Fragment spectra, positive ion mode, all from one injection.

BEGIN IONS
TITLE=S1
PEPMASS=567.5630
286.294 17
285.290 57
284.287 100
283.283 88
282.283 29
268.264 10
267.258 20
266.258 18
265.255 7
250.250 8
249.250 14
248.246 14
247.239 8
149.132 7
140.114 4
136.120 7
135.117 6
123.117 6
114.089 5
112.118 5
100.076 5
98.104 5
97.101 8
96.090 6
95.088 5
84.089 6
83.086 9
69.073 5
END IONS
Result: Possibly a dimer of the ion at 284.287. Low-mass fragments fit 135.117 C10H15+, 123.117 C9H15+, 97.101 C7H13+, 83.086 C6H11+. RT 529 s.

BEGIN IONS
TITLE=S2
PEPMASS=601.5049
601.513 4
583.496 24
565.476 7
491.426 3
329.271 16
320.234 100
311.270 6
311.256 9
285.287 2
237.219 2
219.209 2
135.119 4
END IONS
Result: Ion formula probably C36H70KN2O2+. Another ion of the same compound would help confirm this. Confidence 0.85. RT 529 s.
Peak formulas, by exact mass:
- 311.270: C18H35N2O2+
- 320.234: C18H35KNO+
- 583.496: C36H68KN2O+ (loss of H2O)
- 601.513: C36H70KN2O2+ precursor

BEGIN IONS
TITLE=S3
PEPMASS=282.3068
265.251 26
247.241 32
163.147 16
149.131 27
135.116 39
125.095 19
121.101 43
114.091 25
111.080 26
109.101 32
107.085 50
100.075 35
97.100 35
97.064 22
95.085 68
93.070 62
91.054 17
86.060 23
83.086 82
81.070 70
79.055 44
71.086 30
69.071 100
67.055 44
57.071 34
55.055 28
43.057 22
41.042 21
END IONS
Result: Low-mass fragments fit 81.070 C6H9+, 79.055 C6H7+, 71.086 C5H11+, 69.071 C5H9+, 67.055 C5H7+, 57.071 C4H9+, 55.055 C4H7+. RT 530 s.

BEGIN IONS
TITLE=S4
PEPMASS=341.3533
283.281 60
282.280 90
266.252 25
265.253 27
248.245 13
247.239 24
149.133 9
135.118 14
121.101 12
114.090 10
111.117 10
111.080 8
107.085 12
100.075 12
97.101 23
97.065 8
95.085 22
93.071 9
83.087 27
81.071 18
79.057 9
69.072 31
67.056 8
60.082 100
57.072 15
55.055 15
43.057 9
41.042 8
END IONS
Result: Ion formula probably C21H45N2O+. This scan alone may not settle the call. RT 530 s.

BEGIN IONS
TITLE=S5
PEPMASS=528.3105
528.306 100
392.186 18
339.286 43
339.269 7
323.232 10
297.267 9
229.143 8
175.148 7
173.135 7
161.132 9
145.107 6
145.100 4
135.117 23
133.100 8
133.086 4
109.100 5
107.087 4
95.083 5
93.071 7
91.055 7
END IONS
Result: Low-mass fragments fit 135.117 C10H15+, 107.087 C8H11+, 93.071 C7H9+, 91.055 C7H7+. RT 531 s.

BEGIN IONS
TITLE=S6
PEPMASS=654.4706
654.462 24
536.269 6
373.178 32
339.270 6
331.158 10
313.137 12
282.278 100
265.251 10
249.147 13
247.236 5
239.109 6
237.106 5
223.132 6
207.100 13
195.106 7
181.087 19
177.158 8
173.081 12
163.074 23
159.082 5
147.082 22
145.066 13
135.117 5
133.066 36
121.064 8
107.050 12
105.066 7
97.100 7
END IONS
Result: Low-mass fragments fit 135.117 C10H15+, 107.050 C7H7O+, 105.066 C3H9N2O2+, 97.100 C7H13+. RT 531 s.

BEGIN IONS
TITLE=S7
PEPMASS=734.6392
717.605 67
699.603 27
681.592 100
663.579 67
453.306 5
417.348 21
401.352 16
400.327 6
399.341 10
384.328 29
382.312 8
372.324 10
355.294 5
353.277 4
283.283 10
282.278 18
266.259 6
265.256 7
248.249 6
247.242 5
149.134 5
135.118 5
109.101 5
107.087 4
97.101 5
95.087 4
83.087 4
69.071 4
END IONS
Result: Ion formula probably C44H84N3O5+. Another ion of the same compound would help confirm this. Confidence 0.78. RT 531 s.
Peak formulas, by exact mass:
- 83.087: C6H11+
- 95.087: C7H11+
- 97.101: C7H13+
- 109.101: C8H13+
- 135.118: C10H15+
- 149.134: C11H17+
- 247.242: C18H31+
- 266.259: C16H32N3+
- 282.278: C18H36NO+
- 355.294: C20H39N2O3+
- 382.312: C26H40NO+
- 384.328: C26H42NO+
- 399.341: C26H43N2O+
- 417.348: C26H45N2O2+
- 663.579: C41H77NO5+•
- 681.592: C44H77N2O3+ (loss of 2 H2O + NH3)
- 699.603: C44H79N2O4+ (loss of H2O + NH3)

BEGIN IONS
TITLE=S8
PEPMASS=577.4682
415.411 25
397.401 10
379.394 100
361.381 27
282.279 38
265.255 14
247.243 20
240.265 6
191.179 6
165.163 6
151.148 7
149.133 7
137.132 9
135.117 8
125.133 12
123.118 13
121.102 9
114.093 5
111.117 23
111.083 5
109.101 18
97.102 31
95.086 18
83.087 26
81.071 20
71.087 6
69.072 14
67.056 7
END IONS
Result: Likely CC(O)CCCCCCCCCCCCCCCCCCCCCC(O)CCOC1OC(CO)C(O)C(O)C1O or a close isomer (C32H64O8, [M+H]+). Class: Fatty Acyls. Confidence 0.86. RT 532 s.
Candidates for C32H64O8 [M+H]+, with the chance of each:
- CC(O)CCCCCCCCCCCCCCCCCCCCCC(O)CCOC1OC(CO)C(O)C(O)C1O, p=0.41
- none of these, p=0.59
Peak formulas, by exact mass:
- 81.071: C6H9+
- 83.087: C6H11+
- 95.086: C7H11+
- 97.102: C7H13+
- 109.101: C8H13+
- 111.117: C8H15+
- 121.102: C9H13+
- 123.118: C9H15+
- 125.133: C9H17+
- 135.117: C10H15+
- 137.132: C10H17+
- 149.133: C11H17+
- 151.148: C11H19+
- 165.163: C12H21+
- 191.179: C14H23+
- 247.243: C18H31+
- 265.255: C18H33O+
- 379.394: C26H51O+ (loss of C6H14O7)

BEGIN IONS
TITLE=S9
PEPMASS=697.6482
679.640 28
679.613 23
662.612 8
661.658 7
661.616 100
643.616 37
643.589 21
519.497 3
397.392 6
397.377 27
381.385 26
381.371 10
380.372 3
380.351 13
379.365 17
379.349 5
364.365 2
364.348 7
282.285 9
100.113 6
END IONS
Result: Likely formula C42H84N2O5 ([M+H]+, ion C42H85N2O5+). Confidence 0.82. RT 532 s.
Peak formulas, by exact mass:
- 100.113: C6H14N+
- 380.351: C24H46NO2+
- 381.371: C25H49O2+
- 381.385: C24H49N2O+
- 643.589: C42H77NO3+•
- 643.616: C42H79N2O2+ (loss of 3 H2O)
- 662.612: C42H80NO4+ (loss of H2O + NH3)
- 679.640: C42H83N2O4+ (loss of H2O)

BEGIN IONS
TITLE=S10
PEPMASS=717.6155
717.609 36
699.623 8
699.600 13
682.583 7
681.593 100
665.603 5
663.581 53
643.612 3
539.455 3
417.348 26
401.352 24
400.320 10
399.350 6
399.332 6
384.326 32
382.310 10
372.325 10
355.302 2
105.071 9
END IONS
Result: Likely formula C44H80N2O5 ([M+H]+, ion C44H81N2O5+). Confidence 0.72. RT 532 s.
Peak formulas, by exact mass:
- 105.071: C8H9+
- 382.310: C26H40NO+
- 384.326: C26H42NO+
- 399.350: C24H47O4+
- 417.348: C26H45N2O2+
- 681.593: C44H77N2O3+ (loss of 2 H2O)
- 682.583: C44H76NO4+ (loss of H2O + NH3)
- 717.609: C44H81N2O5+ precursor

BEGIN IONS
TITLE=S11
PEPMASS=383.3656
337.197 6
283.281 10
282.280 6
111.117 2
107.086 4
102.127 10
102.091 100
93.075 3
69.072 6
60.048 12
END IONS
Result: Candidate ion formulas, none certain: C23H47N2O2+, score 0.16. Low-mass fragments fit 102.127 C6H16N+. RT 533 s.

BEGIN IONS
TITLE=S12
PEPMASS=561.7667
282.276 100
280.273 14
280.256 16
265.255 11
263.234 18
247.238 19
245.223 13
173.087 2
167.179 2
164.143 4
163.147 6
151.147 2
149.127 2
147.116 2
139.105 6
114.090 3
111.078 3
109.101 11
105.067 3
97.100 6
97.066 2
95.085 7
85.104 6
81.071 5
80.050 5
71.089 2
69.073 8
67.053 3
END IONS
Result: Low-mass fragments fit 109.101 C8H13+, 80.050 C5H6N+. RT 534 s.

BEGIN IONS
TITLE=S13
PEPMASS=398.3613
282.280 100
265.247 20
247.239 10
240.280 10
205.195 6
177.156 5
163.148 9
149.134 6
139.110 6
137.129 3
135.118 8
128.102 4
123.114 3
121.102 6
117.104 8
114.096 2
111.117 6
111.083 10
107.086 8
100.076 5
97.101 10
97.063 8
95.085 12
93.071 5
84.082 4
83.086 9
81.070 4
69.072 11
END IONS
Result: Candidate ion formulas, none certain: C24H48NO3+, score 0.29. Low-mass fragments fit 149.134 C11H17+, 135.118 C10H15+, 121.102 C9H13+, 117.104 C5H13N2O+, 111.117 C8H15+, 107.086 C8H11+, 97.101 C7H13+, 95.085 C7H11+, 83.086 C6H11+. RT 534 s.

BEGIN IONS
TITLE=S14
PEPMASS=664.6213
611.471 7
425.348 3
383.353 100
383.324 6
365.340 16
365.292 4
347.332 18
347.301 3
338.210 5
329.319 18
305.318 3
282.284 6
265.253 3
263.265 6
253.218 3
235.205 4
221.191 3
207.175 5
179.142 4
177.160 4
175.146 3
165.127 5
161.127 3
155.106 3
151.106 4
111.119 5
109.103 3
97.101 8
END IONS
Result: Candidate ion formulas, none certain: C42H82NO4+, score 0.67. If C42H82NO4+: peaks explained: 383.353 C24H47O3+, 365.340 C24H45O2+, 347.332 C24H43O+, 329.319 C24H41+, 207.175 C14H23O+, 165.127 C11H17O+, 97.101 C7H13+. RT 535 s.

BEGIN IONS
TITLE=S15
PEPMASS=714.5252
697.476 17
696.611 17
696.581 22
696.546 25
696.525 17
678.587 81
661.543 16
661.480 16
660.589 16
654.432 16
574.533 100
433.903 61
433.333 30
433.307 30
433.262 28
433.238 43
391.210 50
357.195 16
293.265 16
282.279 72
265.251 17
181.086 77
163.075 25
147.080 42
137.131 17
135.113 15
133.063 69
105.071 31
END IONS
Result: Low-mass fragments fit 135.113 C5H15N2O2+, 105.071 C8H9+. RT 535 s.

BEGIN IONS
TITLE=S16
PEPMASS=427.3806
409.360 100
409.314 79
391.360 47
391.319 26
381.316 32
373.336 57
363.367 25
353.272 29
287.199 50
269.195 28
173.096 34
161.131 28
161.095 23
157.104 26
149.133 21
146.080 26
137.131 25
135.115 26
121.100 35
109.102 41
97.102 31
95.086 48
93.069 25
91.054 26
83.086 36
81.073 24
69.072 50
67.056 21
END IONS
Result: Neutral losses: 2 H2O to 391.360, CH2O2 + H2O to 363.367. Low-mass fragments fit 149.133 C11H17+, 146.080 C6H12NO3+, 109.102 C8H13+, 97.102 C7H13+, 95.086 C7H11+, 83.086 C6H11+. RT 537 s.

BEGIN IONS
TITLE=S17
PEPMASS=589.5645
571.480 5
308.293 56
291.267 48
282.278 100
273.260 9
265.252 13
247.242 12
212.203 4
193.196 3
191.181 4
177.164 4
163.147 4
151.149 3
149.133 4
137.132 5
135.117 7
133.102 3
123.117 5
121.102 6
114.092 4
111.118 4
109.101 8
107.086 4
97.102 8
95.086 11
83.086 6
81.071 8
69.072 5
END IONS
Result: Likely formula C38H72N2O2 ([M+H]+, ion C38H73N2O2+). Confidence 0.71. RT 539 s.
Peak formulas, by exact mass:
- 81.071: C6H9+
- 83.086: C6H11+
- 95.086: C7H11+
- 97.102: C7H13+
- 107.086: C8H11+
- 109.101: C8H13+
- 111.118: C8H15+
- 121.102: C9H13+
- 123.117: C9H15+
- 135.117: C10H15+
- 137.132: C10H17+
- 149.133: C11H17+
- 163.147: C12H19+
- 177.164: C13H21+
- 191.181: C14H23+
- 247.242: C18H31+
- 265.252: C18H33O+
- 273.260: C20H33+
- 282.278: C18H36NO+
- 291.267: C20H35O+
- 308.293: C20H38NO+

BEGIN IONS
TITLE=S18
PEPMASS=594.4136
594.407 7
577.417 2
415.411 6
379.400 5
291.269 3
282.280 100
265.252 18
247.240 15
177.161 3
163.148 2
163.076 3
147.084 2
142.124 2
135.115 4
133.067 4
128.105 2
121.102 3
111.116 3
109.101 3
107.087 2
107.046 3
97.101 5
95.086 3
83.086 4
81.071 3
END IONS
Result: Ion formula probably C30H61NO8P+. This scan alone may not settle the call. Confidence 0.57. RT 539 s.
Candidates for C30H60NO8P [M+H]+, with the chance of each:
- CCCCCCCCCCCCCCCC(=O)NCCOP(=O)(O)OCC(O)COC(=O)CCCCCCCC, p=0.19
- none of these, p=0.81
Peak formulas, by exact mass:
- 97.101: C7H13+
- 265.252: C18H33O+
- 282.280: C18H36NO+

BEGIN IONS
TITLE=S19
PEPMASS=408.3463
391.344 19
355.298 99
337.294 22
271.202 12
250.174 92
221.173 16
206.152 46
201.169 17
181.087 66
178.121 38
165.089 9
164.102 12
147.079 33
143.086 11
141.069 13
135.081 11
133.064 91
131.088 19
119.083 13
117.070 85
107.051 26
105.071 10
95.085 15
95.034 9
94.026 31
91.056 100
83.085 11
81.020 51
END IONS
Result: Low-mass fragments fit 143.086 C11H11+, 107.051 C7H7O+, 105.071 C8H9+, 95.034 C3H3N4+, 83.085 C6H11+. RT 539 s.

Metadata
Source given for the study: unidentified soil organisms
Acquired on: TripleTOF 5600
Study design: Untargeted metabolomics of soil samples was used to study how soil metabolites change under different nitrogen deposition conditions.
Method: positive mode, TripleTOF 5600
Material: soil
Project: Nitrogen deposition soil samples
